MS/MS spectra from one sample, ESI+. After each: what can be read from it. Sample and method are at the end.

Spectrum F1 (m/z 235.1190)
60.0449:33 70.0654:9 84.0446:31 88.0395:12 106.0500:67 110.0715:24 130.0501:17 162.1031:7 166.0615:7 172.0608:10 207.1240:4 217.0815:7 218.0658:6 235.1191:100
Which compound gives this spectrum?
Ion formula C11H15N4O2+; adduct and structure open. It comes off at 0.3 min.
Assigned peaks: 60.0449 = C2H6NO+ loss of C9H9N3O; 70.0654 = C4H8N+ loss of C7H7N3O2; 84.0446 = C4H6NO+ loss of C7H9N3O; 88.0395 = C3H6NO2+ loss of C8H9N3; 110.0715 = C5H8N3+ loss of C6H7NO2; 162.1031 = C9H12N3+ loss of C2H3NO2; 166.0615 = C7H8N3O2+ loss of C4H7N; 207.1240 = C10H15N4O+ loss of CO; 235.1191 = C11H15N4O2+ (precursor)

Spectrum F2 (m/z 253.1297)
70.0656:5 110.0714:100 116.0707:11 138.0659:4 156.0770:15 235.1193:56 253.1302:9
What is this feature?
[M+H]+ of C11H16N4O3; a weak lead is Histidylproline, NC(Cc1c[nH]cn1)C(=O)N1CCCC1C(=O)O or something close to it. It comes off at 0.3 min.
Chance of each structure for C11H16N4O3 [M+H]+: Histidylproline, NC(Cc1c[nH]cn1)C(=O)N1CCCC1C(=O)O: 0.54; Pro-His, O=C(O)C(Cc1cnc[nH]1)NC(=O)C1CCCN1: 0.03; other: 0.43
Assigned peaks: 70.0656 = C4H8N+ loss of C7H9N3O3; 110.0714 = C5H8N3+ loss of C6H9NO3; 116.0707 = C5H10NO2+ loss of C6H7N3O; 138.0659 = C6H8N3O+ loss of C5H9NO2; 156.0770 = C6H10N3O2+ loss of C5H7NO; 235.1193 = C11H15N4O2+ loss of H2O; 253.1302 = C11H17N4O3+ (precursor)

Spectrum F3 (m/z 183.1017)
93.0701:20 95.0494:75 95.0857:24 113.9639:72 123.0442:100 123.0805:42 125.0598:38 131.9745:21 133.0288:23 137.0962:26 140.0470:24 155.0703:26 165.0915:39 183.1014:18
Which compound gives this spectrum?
Likely formula C10H14O3 ([M+H]+, ion C10H15O3+). It comes off at 0.0 min.
Assigned peaks: 93.0701 = C7H9+ loss of C3H6O3; 95.0494 = C6H7O+ loss of C4H8O2; 95.0857 = C7H11+ loss of C3H4O3; 123.0442 = C7H7O2+ loss of C3H8O; 125.0598 = C7H9O2+ loss of C3H6O; 137.0962 = C9H13O+ loss of CH2O2; 140.0470 = C7H8O3+•; 155.0703 = C8H11O3+ loss of C2H4; 165.0915 = C10H13O2+ loss of H2O; 183.1014 = C10H15O3+ (precursor)

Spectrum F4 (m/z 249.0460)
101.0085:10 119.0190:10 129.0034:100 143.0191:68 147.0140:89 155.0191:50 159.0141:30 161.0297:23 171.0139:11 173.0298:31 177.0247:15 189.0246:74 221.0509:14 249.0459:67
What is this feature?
Neutral losses: CO to 221.0509, C2H4O2 to 189.0246. It comes off at 0.2 min.

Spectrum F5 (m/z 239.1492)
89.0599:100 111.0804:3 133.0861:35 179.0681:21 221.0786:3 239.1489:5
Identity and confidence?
Tentatively pentaethylene glycol, OCCOCCOCCOCCOCCO (C10H22O6, [M+H]+). It comes off at 0.6 min.
Chance of each structure for C10H22O6 [M+H]+: pentaethylene glycol, OCCOCCOCCOCCOCCO: 0.64; other: 0.36
Assigned peaks: 89.0599 = C4H9O2+ loss of C6H14O4; 133.0861 = C6H13O3+ loss of C4H10O3; 239.1489 = C10H23O6+ (precursor)

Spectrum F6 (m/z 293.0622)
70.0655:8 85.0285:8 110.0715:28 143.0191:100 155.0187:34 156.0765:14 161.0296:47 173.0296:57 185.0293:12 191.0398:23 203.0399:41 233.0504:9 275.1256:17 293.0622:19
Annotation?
Small ions: 85.0285 C4H5O2+, 70.0655 C4H8N+. It comes off at 0.3 min.

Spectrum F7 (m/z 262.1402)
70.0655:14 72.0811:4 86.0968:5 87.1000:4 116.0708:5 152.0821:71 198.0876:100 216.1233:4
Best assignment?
Tentative composition C10H20N3O5+. Another ion of the same compound would help confirm this. It comes off at 0.4 min.
Assigned peaks: 70.0655 = C4H8N+ loss of C6H12N2O5; 86.0968 = C5H12N+ loss of C5H8N2O5; 116.0708 = C5H10NO2+ loss of C5H10N2O3; 152.0821 = C7H10N3O+ loss of C3H10O4; 198.0876 = C8H12N3O3+ loss of C2H8O2

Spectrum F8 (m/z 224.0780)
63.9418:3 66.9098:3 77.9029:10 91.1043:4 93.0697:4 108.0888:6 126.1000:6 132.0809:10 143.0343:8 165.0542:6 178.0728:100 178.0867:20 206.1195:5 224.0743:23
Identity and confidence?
Likely formula C8H9N5O3 ([M+H]+, ion C8H10N5O3+). The call may need more than this one scan. It comes off at 0.5 min.
Chance of each structure for C8H9N5O3 [M+H]+: 2-[(6-oxo-1,7-dihydropurin-2-yl)amino]propanoic acid, CC(Nc1nc2nc[nH]c2c(=O)[nH]1)C(=O)O: 0.35; N2-Carboxyethyl-guanine, O=C(O)CCNc1nc2nc[nH]c2c(=O)[nH]1: 0.06; other: 0.59
Assigned peaks: 178.0728 = C7H8N5O+ loss of CH2O2

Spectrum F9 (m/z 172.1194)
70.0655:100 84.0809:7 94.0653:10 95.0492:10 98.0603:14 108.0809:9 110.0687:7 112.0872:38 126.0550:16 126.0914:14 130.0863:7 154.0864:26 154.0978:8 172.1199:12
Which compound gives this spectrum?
Tentative composition C6H14N5O+. It comes off at 0.4 min.
Chance of each structure for C6H13N5O [M+H]+: N=C(N)NCCCC(=N)C(N)=O (in silico): 0.05; Moroxydine, N=C(N=C(N)N)N1CCOCC1: 0.04; NC(N)=NCCCC(N)N=C=O (in silico): 0.03; other: 0.88
Assigned peaks: 70.0655 = C4H8N+ loss of C2H6N4O; 112.0872 = C5H10N3+ loss of CH4N2O; 172.1199 = C6H14N5O+ (precursor)

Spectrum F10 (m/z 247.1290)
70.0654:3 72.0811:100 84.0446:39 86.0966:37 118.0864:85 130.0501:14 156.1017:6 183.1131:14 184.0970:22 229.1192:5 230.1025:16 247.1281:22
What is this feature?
Tentatively gamma-glutamylvaline, CC(C)C(NC(=O)CCC(N)C(=O)O)C(=O)O (C10H18N2O5, [M+H]+). It comes off at 0.4 min.
Chance of each structure for C10H18N2O5 [M+H]+: gamma-glutamylvaline, CC(C)C(NC(=O)CCC(N)C(=O)O)C(=O)O: 0.70; 2-amino-5-[[(1S)-1-carboxybutyl]amino]-5-oxopentanoic acid, CCCC(NC(=O)CCC(N)C(=O)O)C(=O)O: 0.04; other: 0.26
Assigned peaks: 72.0811 = C4H10N+ loss of C6H9NO5; 84.0446 = C4H6NO+ loss of C6H13NO4; 86.0966 = C5H12N+ loss of C5H7NO5; 118.0864 = C5H12NO2+ loss of C5H7NO3; 130.0501 = C5H8NO3+ loss of C5H11NO2; 156.1017 = C8H14NO2+ loss of C2H5NO3; 183.1131 = C9H15N2O2+ loss of CH2O2 + H2O; 184.0970 = C9H14NO3+ loss of CH5NO2; 229.1192 = C10H17N2O4+ loss of H2O; 230.1025 = C10H16NO5+ loss of NH3; 247.1281 = C10H19N2O5+ (precursor)

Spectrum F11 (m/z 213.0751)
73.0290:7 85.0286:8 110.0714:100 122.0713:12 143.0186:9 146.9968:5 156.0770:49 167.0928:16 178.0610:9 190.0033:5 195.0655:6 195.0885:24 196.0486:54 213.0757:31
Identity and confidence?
Likely Arginine, NC(N)=NCCCC(N)C(=O)O (C6H14N4O2, [M+K]+). Another ion of the same compound would help confirm this. It comes off at 0.2 min.
Assigned peaks: 73.0290 = C3H5O2+ loss of C3H9KN4; 85.0286 = C4H5O2+ loss of C2H9KN4; 110.0714 = C5H8N3+ loss of CH6KNO2; 122.0713 = C6H8N3+ loss of H6KNO2; 156.0770 = C6H10N3O2+ loss of H4KN; 195.0655 = C6H12KN4O+ loss of H2O; 196.0486 = C6H11KN3O2+ loss of NH3; 213.0757 = C6H14KN4O2+ (precursor)

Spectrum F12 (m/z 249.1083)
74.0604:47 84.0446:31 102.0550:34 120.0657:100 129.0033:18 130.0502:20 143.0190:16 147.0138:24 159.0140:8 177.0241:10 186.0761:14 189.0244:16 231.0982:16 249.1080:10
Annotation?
Likely gamma-glutamylthreonine, CC(O)C(NC(=O)CCC(N)C(=O)O)C(=O)O (C9H16N2O6, [M+H]+). It comes off at 0.3 min.
Chance of each structure for C9H16N2O6 [M+H]+: gamma-glutamylthreonine, CC(O)C(NC(=O)CCC(N)C(=O)O)C(=O)O: 0.74; other: 0.26
Assigned peaks: 74.0604 = C3H8NO+ loss of C6H9NO5; 84.0446 = C4H6NO+ loss of C5H11NO5; 102.0550 = C4H8NO2+ loss of C5H9NO4; 120.0657 = C4H10NO3+ loss of C5H7NO3; 130.0502 = C5H8NO3+ loss of C4H9NO3; 186.0761 = C8H12NO4+ loss of CH5NO2; 231.0982 = C9H15N2O5+ loss of H2O; 249.1080 = C9H17N2O6+ (precursor)

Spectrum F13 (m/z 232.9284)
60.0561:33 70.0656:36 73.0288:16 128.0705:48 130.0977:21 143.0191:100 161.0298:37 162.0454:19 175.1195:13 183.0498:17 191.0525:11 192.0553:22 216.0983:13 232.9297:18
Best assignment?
Not annotated. It comes off at 0.2 min.

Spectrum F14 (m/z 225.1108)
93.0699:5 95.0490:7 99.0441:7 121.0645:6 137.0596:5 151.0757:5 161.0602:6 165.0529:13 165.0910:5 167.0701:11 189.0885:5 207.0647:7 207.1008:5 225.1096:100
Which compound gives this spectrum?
Neutral losses: H2O to 207.1008. Small ions: 151.0757 C9H11O2+, 121.0645 C8H9O+, 99.0441 C5H7O2+, 95.0490 C6H7O+, 93.0699 C7H9+. It comes off at 0.5 min.

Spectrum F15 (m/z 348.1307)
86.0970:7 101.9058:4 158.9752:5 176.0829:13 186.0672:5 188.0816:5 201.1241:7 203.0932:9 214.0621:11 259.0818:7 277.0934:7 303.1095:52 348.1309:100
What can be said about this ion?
Tentative composition C15H18N5O5+. It comes off at 0.5 min.
Assigned peaks: 86.0970 = C5H12N+; 176.0829 = C9H10N3O+ loss of C6H8N2O4; 186.0672 = C10H8N3O+ loss of C5H10N2O4; 188.0816 = C10H10N3O+ loss of C5H8N2O4; 203.0932 = C10H11N4O+ loss of C5H7NO4; 214.0621 = C11H8N3O2+ loss of C4H10N2O3; 277.0934 = C12H13N4O4+ loss of C3H5NO; 303.1095 = C14H15N4O4+ loss of CH3NO; 348.1309 = C15H18N5O5+ (precursor)

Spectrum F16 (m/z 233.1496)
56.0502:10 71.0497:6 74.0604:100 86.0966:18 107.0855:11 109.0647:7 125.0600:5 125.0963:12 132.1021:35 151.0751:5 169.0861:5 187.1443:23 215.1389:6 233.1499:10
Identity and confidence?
Likely formula C10H20N2O4 ([M+H]+, ion C10H21N2O4+). It comes off at 0.5 min.
Chance of each structure for C10H20N2O4 [M+H]+: Threonylleucine, CC(C)CC(NC(=O)C(N)C(C)O)C(=O)O: 0.30; Thr-Ile, CCC(C)C(NC(=O)C(N)C(C)O)C(=O)O: 0.10; other: 0.60
Assigned peaks: 56.0502 = C3H6N+ loss of C7H15NO4; 71.0497 = C4H7O+ loss of C6H14N2O3; 74.0604 = C3H8NO+ loss of C7H13NO3; 86.0966 = C5H12N+ loss of C5H9NO4; 107.0855 = C8H11+ loss of C2H10N2O4; 109.0647 = C7H9O+ loss of C3H12N2O3; 125.0600 = C7H9O2+ loss of C3H12N2O2; 125.0963 = C8H13O+ loss of C2H8N2O3; 132.1021 = C6H14NO2+ loss of C4H7NO2; 151.0751 = C9H11O2+ loss of CH10N2O2; 169.0861 = C9H13O3+ loss of CH8N2O; 187.1443 = C9H19N2O2+ loss of CH2O2; 215.1389 = C10H19N2O3+ loss of H2O; 233.1499 = C10H21N2O4+ (precursor)

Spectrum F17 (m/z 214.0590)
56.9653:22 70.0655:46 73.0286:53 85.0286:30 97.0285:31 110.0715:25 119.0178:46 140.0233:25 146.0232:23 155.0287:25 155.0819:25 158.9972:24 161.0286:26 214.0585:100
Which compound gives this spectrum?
Ion formula C6H13KN3O3+; adduct and structure open. Another ion of the same compound would help confirm this. It comes off at 0.3 min.

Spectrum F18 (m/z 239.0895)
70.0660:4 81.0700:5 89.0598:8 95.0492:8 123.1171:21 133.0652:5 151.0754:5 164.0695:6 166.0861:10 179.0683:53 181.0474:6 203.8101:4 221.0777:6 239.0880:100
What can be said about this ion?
Likely formula C10H16O5 ([M+Na]+, ion C10H16NaO5+). It comes off at 0.5 min.
Assigned peaks: 81.0700 = C6H9+ loss of C4H7NaO5; 89.0598 = C4H9O2+ loss of C6H7NaO3; 95.0492 = C6H7O+ loss of C4H9NaO4; 133.0652 = C9H9O+ loss of CH7NaO4; 151.0754 = C9H11O2+ loss of CH5NaO3; 179.0683 = C8H12NaO3+ loss of C2H4O2; 181.0474 = C7H10NaO4+ loss of C3H6O; 239.0880 = C10H16NaO5+ (precursor)

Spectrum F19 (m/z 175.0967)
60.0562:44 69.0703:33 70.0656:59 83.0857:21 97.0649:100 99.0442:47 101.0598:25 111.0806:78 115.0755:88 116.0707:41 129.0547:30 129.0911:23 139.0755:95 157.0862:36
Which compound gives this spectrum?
Neutral losses: H2O to 157.0862, 2 H2O to 139.0755, C2H4O2 to 115.0755, CH2O2 + H2O to 111.0806. Small ions: 157.0862 C8H13O3+, 129.0911 C7H13O2+, 129.0547 C6H9O3+, 116.0707 C5H10NO2+, 115.0755 C6H11O2+, 111.0806 C7H11O+, 101.0598 C5H9O2+, 99.0442 C5H7O2+, 97.0649 C6H9O+, 83.0857 C6H11+, 70.0656 C4H8N+, 69.0703 C5H9+. Commonly read as 70.0656 (proline immonium), though other structures fit. It comes off at 0.5 min.

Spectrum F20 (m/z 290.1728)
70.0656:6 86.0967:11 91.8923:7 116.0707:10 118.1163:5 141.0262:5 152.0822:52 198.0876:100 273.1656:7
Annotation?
Small ions: 116.0707 C5H10NO2+, 86.0967 C5H12N+, 70.0656 C4H8N+. It comes off at 0.6 min.

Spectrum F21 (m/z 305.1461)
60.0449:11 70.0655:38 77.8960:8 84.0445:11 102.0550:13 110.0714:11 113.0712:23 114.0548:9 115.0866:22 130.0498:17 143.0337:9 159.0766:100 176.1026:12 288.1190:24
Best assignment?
Likely gamma-glutamylcitrulline, NC(=O)NCCCC(NC(=O)CCC(N)C(=O)O)C(=O)O (C11H20N4O6, [M+H]+). Likely class: Carboxylic acids and derivatives. It comes off at 0.3 min.
Chance of each structure for C11H20N4O6 [M+H]+: gamma-glutamylcitrulline, NC(=O)NCCCC(NC(=O)CCC(N)C(=O)O)C(=O)O: 0.74; other: 0.26
Assigned peaks: 60.0449 = C2H6NO+; 70.0655 = C4H8N+; 84.0445 = C4H6NO+; 102.0550 = C4H8NO2+; 110.0714 = C5H8N3+ loss of C6H13NO6; 113.0712 = C5H9N2O+ loss of C6H12N2O5; 114.0548 = C5H8NO2+ loss of C6H13N3O4; 115.0866 = C5H11N2O+ loss of C6H10N2O5; 130.0498 = C5H8NO3+ loss of C6H13N3O3; 143.0337 = C6H7O4+ loss of C5H14N4O2; 159.0766 = C6H11N2O3+ loss of C5H10N2O3; 176.1026 = C6H14N3O3+ loss of C5H7NO3; 288.1190 = C11H18N3O6+ loss of NH3

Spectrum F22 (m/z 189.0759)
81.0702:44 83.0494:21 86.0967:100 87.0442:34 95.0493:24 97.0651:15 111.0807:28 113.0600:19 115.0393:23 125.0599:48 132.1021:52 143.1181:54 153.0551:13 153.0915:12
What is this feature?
Neutral losses: 2 H2O to 153.0551, CH2O2 + H2O to 125.0599. Small ions: 125.0599 C7H9O2+, 115.0393 C5H7O3+, 113.0600 C6H9O2+, 111.0807 C7H11O+, 97.0651 C6H9O+, 95.0493 C6H7O+, 87.0442 C4H7O2+, 83.0494 C5H7O+, 81.0702 C6H9+. It comes off at 0.5 min.

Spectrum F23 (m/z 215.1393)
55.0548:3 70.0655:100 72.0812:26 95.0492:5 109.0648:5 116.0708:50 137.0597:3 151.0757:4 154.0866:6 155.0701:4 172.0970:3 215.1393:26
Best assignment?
Likely formula C10H18N2O3 ([M+H]+, ion C10H19N2O3+). Likely class: Carboxylic acids and derivatives. It comes off at 0.4 min.
Chance of each structure for C10H18N2O3 [M+H]+: H-Pro-Val-OH, CC(C)C(NC(=O)C1CCCN1)C(=O)O: 0.11; other: 0.89
Assigned peaks: 70.0655 = C4H8N+ loss of C6H11NO3; 72.0812 = C4H10N+ loss of C6H9NO3; 95.0492 = C6H7O+ loss of C4H12N2O2; 109.0648 = C7H9O+ loss of C3H10N2O2; 116.0708 = C5H10NO2+ loss of C5H9NO; 151.0757 = C9H11O2+ loss of CH8N2O; 154.0866 = C8H12NO2+ loss of C2H7NO; 155.0701 = C8H11O3+ loss of C2H8N2; 215.1393 = C10H19N2O3+ (precursor)

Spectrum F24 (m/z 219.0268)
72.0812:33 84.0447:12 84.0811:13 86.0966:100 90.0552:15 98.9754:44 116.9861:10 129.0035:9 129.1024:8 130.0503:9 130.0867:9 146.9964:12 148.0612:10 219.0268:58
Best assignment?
Small ions: 130.0503 C5H8NO3+, 90.0552 C3H8NO2+, 84.0447 C4H6NO+. It comes off at 0.3 min.

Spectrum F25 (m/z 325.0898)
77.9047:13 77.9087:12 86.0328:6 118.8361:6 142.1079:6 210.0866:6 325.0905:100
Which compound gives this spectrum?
Ion formula C13H18NaO8+; adduct and structure open. Another ion of the same compound would help confirm this. It comes off at 0.5 min.

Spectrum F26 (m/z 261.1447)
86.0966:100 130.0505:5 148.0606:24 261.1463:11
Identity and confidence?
[M+H]+ of C11H20N2O5; probably Leu-Glu, CC(C)CC(N)C(=O)NC(CCC(=O)O)C(=O)O or a near isomer. It comes off at 0.4 min.
Chance of each structure for C11H20N2O5 [M+H]+: Leu-Glu, CC(C)CC(N)C(=O)NC(CCC(=O)O)C(=O)O: 0.88; other: 0.12
Assigned peaks: 86.0966 = C5H12N+ loss of C6H9NO5; 130.0505 = C5H8NO3+ loss of C6H13NO2; 148.0606 = C5H10NO4+ loss of C6H11NO; 261.1463 = C11H21N2O5+ (precursor)

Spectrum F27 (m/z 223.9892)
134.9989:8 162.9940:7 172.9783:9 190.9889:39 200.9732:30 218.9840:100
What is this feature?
Reads as metal adduct ion. It comes off at 0.2 min.

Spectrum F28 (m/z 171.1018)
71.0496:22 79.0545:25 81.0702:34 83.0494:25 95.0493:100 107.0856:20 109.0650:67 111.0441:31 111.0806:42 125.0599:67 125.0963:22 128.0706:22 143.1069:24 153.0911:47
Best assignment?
Likely formula C9H14O3 ([M+H]+, ion C9H15O3+). It comes off at 0.4 min.
Assigned peaks: 71.0496 = C4H7O+ loss of C5H8O2; 79.0545 = C6H7+ loss of C3H8O3; 81.0702 = C6H9+ loss of C3H6O3; 83.0494 = C5H7O+ loss of C4H8O2; 95.0493 = C6H7O+ loss of C3H8O2; 107.0856 = C8H11+ loss of CH2O2 + H2O; 109.0650 = C7H9O+ loss of C2H6O2; 111.0441 = C6H7O2+ loss of C3H8O; 111.0806 = C7H11O+ loss of C2H4O2; 125.0599 = C7H9O2+ loss of C2H6O; 125.0963 = C8H13O+ loss of CH2O2; 143.1069 = C8H15O2+ loss of CO; 153.0911 = C9H13O2+ loss of H2O

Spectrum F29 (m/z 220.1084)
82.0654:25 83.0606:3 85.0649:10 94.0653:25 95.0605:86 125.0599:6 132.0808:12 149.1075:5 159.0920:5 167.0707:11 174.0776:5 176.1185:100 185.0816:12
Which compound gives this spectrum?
Likely formula C11H13N3O2 ([M+H]+, ion C11H14N3O2+). It comes off at 0.4 min.
Assigned peaks: 82.0654 = C5H8N+ loss of C6H6N2O2; 85.0649 = C5H9O+ loss of C6H5N3O; 94.0653 = C6H8N+ loss of C5H6N2O2; 95.0605 = C5H7N2+ loss of C6H7NO2; 125.0599 = C7H9O2+ loss of C4H5N3; 132.0808 = C9H10N+ loss of C2H4N2O2; 149.1075 = C9H13N2+ loss of C2HNO2; 159.0920 = C10H11N2+ loss of CH3NO2; 176.1185 = C10H14N3+ loss of CO2

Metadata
Source: Homo sapiens
Acquired on: Q Exactive
Sample: material: skin swab
Study: Pharm vs Control Skin study
Accession: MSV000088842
